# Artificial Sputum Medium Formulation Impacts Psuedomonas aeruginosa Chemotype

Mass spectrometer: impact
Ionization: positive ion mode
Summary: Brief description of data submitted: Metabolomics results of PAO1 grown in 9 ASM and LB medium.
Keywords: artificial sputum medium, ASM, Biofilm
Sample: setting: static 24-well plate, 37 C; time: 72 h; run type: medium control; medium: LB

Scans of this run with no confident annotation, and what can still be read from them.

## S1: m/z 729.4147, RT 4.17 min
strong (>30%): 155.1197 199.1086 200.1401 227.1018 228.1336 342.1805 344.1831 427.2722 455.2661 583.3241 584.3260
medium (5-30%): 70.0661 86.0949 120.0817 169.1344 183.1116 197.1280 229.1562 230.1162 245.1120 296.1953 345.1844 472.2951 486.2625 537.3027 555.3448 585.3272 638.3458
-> Fragments with one fitting formula: 169.1344 C9H17N2O+, 120.0817 C8H10N+, 86.0949 C5H12N+, 70.0661 C4H8N+. Commonly read as 120.0817 (phenylalanine immonium), 86.0949 (leucine or isoleucine immonium), 70.0661 (proline immonium), though other structures fit.

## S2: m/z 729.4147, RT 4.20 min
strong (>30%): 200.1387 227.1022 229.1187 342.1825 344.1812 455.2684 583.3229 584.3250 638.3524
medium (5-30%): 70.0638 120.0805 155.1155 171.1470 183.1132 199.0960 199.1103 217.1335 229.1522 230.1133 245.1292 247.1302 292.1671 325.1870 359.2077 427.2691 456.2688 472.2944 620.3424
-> Losses from the precursor: C3H9NO2 to 638.3524. Fragments with one fitting formula: 120.0805 C8H10N+, 70.0638 C4H8N+. Commonly read as 120.0805 (phenylalanine immonium), though other structures fit.

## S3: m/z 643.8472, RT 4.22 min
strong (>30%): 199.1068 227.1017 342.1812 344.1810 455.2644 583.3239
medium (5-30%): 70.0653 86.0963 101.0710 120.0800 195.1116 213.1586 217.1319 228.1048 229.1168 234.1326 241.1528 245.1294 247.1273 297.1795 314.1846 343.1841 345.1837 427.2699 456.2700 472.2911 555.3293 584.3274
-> Fragments with one fitting formula: 101.0710 C4H9N2O+, 86.0963 C5H12N+, 70.0653 C4H8N+. Commonly read as 86.0963 (leucine or isoleucine immonium), 70.0653 (proline immonium), though other structures fit.

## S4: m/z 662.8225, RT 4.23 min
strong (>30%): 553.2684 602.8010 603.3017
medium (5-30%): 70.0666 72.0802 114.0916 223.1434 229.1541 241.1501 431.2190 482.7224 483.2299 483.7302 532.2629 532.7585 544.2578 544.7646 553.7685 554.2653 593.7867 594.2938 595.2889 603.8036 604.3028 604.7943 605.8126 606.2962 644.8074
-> Losses from the precursor: C2H4O2 to 602.8010. Fragments with one fitting formula: 72.0802 C4H10N+.

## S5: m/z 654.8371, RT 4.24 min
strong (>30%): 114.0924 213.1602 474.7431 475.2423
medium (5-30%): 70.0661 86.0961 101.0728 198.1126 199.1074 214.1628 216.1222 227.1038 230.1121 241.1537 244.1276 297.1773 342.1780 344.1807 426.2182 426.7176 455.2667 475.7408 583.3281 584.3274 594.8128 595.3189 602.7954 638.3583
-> Losses from the precursor: C2H4O2 to 594.8128. Fragments with one fitting formula: 114.0924 C6H12NO+, 86.0961 C5H12N+, 70.0661 C4H8N+. Commonly read as 86.0961 (leucine or isoleucine immonium), though other structures fit.

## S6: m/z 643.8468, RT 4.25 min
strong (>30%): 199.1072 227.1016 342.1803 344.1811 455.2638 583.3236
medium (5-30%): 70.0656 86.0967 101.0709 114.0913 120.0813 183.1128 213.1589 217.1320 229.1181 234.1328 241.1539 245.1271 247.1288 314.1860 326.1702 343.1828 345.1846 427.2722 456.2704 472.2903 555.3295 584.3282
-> Fragments with one fitting formula: 120.0813 C8H10N+, 101.0709 C4H9N2O+, 86.0967 C5H12N+, 70.0656 C4H8N+.

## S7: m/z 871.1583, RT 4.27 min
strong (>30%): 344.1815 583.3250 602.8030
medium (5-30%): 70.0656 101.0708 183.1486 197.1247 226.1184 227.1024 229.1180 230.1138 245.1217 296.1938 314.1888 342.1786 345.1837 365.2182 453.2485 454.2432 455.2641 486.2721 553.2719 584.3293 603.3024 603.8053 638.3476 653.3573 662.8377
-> Fragments with one fitting formula: 101.0708 C4H9N2O+, 70.0656 C4H8N+.

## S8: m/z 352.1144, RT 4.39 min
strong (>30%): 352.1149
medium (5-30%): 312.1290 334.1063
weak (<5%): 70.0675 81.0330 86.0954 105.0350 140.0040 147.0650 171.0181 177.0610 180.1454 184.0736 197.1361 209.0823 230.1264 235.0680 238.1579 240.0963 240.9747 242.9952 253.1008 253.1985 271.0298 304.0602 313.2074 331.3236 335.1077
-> Ion formula C18H19NNaO5+; adduct and structure open. A better scan would help confirm this.
